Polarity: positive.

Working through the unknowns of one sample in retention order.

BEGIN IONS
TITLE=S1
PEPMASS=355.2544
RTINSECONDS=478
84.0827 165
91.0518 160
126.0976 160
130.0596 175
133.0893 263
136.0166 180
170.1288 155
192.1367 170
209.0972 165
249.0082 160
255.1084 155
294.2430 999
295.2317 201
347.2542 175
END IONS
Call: Losses from the precursor: C2H4O2 to 295.2317. Small ions: 84.0827 C5H10N+. Possible markers: 84.0827 (lysine or pipecolate immonium).

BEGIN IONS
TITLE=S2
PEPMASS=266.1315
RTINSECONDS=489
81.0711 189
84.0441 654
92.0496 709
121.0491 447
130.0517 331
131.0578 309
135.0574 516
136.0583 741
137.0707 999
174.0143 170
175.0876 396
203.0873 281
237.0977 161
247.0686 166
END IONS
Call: Small ions: 81.0711 C6H9+.

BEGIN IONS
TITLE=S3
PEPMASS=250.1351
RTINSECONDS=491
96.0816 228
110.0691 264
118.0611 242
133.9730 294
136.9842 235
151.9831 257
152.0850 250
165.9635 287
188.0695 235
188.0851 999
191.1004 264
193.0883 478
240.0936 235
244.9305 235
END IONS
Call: Small ions: 96.0816 C6H10N+.

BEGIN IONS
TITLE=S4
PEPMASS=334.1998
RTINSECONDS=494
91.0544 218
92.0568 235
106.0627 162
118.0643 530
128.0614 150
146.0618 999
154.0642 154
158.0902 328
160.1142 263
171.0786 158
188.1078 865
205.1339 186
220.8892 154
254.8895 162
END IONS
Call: Candidate ion formulas, none certain: C14H28N3O6+ (score 0.10, explains 67%).

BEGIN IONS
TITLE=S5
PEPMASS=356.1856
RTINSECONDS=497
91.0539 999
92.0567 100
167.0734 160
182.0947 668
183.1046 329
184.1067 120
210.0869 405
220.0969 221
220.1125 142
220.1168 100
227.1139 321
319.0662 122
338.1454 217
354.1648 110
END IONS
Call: Unassigned.

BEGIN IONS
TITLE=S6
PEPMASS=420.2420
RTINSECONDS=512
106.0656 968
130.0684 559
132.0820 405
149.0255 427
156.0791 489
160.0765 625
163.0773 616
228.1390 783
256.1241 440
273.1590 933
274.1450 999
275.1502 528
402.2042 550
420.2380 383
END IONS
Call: Candidate ion formulas, none certain: C23H34NO6+ (score 0.57, explains 91%). If C23H34NO6+: main product ions: 275.1502 C13H23O6+, 274.1450 C16H20NO3+, 228.1390 C15H18NO+, 163.0773 C10H11O2+, 160.0765 C10H10NO+.

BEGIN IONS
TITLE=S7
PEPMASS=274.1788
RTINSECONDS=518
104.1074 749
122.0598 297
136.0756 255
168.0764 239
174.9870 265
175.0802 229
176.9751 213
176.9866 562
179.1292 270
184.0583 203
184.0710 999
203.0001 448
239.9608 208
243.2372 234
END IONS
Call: Small ions: 104.1074 C5H14NO+. Possible markers: 104.1074 (choline).

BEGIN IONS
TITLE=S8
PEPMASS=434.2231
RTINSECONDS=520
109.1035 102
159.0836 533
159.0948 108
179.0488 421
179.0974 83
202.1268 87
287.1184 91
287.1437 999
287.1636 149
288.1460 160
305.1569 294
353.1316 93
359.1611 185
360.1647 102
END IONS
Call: Ion formula probably C23H32NO7+. A better scan would help confirm this. Confidence 0.79.
Peak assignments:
m/z 287.1636 C18H23O3+ loss of C5H9NO4
m/z 287.1437 C21H19O+ loss of C2H13NO6
m/z 179.0488 C13H7O+

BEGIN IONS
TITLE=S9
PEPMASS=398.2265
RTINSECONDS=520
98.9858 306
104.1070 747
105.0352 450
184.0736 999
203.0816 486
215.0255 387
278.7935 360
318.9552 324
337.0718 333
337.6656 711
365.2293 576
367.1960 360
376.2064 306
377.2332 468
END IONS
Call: Small ions: 104.1070 C5H14NO+. Possible markers: 104.1070 (choline).

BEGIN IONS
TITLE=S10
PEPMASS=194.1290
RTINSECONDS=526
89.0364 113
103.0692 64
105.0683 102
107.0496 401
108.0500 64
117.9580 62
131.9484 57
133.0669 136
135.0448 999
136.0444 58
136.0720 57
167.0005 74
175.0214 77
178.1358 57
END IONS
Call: Composition C10H16N3O+; not identified further. A better scan would help confirm this. Much of the strong signal is not assigned to this ion.

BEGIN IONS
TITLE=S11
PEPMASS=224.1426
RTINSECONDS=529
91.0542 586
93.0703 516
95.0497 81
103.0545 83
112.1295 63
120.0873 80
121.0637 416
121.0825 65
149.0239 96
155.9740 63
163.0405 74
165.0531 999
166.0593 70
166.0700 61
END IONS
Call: Candidate ion formulas, none certain: C11H18N3O2+ (score 0.12, explains 64%).

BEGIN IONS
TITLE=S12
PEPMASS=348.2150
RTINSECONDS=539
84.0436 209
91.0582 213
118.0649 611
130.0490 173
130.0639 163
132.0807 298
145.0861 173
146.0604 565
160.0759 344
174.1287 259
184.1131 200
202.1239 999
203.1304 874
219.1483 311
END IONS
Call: Candidate ion formulas, none certain: C15H30N3O6+ (score 0.12, explains 86%).

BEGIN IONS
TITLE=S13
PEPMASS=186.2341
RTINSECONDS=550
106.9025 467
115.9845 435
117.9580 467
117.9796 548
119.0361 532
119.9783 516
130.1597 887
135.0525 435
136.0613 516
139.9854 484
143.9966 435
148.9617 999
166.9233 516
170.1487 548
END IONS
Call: Not annotated.

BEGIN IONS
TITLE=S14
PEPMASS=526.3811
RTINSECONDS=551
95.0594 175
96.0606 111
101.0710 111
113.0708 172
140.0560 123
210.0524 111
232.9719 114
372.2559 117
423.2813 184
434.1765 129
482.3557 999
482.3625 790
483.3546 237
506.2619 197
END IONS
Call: Small ions: 101.0710 C4H9N2O+.

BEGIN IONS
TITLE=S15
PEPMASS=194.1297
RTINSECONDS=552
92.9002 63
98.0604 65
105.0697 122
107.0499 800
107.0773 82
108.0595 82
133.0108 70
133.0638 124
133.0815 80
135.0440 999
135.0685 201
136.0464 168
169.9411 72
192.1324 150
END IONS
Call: Candidate ion formulas, none certain: C10H16N3O+ (score 0.18, explains 49%).

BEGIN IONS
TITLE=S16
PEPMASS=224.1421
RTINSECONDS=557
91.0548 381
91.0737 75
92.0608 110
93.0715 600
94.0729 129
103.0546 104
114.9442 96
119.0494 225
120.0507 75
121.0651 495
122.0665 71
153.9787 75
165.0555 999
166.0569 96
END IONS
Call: Small ions: 93.0715 C7H9+, 91.0737 C4H11O2+.

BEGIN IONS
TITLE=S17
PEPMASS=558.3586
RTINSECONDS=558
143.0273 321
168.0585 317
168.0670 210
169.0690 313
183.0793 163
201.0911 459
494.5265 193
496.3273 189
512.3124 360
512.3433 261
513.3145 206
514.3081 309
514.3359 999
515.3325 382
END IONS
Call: Losses from the precursor: C2H6O to 512.3124. Candidate ion formulas, none certain: C27H54NNaO7P+ (score 0.31, explains 84%).

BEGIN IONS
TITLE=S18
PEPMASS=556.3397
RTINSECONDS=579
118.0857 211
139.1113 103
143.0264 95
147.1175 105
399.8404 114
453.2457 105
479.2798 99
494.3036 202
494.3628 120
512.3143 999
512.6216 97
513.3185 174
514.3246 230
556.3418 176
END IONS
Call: Losses from the precursor: C2H2O to 514.3246. Small ions: 118.0857 C5H12NO2+.

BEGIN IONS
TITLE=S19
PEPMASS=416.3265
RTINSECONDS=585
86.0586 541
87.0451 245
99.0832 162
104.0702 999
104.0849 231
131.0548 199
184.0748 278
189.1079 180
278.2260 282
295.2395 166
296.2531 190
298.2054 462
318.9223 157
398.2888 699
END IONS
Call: Small ions: 104.0702 C4H10NO2+, 87.0451 C4H7O2+, 86.0586 C4H8NO+.

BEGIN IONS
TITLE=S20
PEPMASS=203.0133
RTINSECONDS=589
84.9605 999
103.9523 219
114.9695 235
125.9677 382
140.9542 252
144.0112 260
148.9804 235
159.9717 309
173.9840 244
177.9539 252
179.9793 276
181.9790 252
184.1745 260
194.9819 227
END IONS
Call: Losses from the precursor: 3 H2O to 148.9804.

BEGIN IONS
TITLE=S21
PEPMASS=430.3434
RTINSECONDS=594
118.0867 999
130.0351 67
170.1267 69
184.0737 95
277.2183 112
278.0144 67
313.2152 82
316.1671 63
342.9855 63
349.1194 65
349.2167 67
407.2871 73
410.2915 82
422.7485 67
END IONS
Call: Small ions: 118.0867 C5H12NO2+.

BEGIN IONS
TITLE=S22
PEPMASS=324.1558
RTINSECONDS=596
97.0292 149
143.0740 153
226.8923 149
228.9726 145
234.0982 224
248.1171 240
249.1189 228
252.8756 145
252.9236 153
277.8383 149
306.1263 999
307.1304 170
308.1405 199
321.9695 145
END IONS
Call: Losses from the precursor: C2H5NO2 to 249.1189.

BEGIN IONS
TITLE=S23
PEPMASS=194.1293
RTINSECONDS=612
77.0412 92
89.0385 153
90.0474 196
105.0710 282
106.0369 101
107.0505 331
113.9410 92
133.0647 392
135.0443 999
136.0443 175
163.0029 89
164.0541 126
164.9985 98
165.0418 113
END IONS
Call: Ion formula probably C10H16N3O+. A better scan would help confirm this.

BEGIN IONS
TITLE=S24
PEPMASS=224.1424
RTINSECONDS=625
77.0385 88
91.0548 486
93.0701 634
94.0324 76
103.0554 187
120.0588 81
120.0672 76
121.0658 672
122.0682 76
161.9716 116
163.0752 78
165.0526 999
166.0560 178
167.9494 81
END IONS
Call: Small ions: 91.0548 C7H7+. Possible markers: 91.0548 (benzyl or tropylium). Candidate ion formulas, none certain: C11H18N3O2+ (score 0.30, explains 63%).

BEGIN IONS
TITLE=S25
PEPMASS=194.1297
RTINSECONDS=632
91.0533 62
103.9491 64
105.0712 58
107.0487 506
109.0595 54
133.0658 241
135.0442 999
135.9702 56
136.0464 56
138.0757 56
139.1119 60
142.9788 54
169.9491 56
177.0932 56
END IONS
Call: Composition C10H16N3O+; not identified further. A better scan would help confirm this.

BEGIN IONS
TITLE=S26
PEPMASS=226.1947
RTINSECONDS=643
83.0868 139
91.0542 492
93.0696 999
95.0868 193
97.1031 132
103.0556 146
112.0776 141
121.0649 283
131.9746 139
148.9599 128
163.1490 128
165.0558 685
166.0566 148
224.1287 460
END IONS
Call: Small ions: 112.0776 C6H10NO+, 97.1031 C7H13+, 95.0868 C7H11+, 83.0868 C6H11+.

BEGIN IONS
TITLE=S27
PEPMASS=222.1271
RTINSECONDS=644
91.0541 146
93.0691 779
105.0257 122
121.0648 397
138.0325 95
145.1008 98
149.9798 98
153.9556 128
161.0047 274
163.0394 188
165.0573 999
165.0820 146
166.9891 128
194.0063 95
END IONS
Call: No confident match or formula.

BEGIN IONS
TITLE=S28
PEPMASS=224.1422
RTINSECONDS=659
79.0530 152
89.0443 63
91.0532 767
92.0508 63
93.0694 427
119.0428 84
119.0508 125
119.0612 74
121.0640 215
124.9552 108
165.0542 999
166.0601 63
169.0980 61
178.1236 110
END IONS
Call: Candidate ion formulas, none certain: C11H18N3O2+ (score 0.23, explains 76%).

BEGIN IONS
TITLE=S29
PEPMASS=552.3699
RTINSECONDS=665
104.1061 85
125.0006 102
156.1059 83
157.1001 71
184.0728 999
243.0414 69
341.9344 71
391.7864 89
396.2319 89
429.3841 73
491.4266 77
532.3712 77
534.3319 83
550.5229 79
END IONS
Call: Ion formula probably C27H55NO8P+. Confidence 0.61.
Peak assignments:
m/z 184.0728 C5H15NO4P+
m/z 157.1001 C12H13+
m/z 125.0006 C2H6O4P+
m/z 104.1061 C5H14NO+
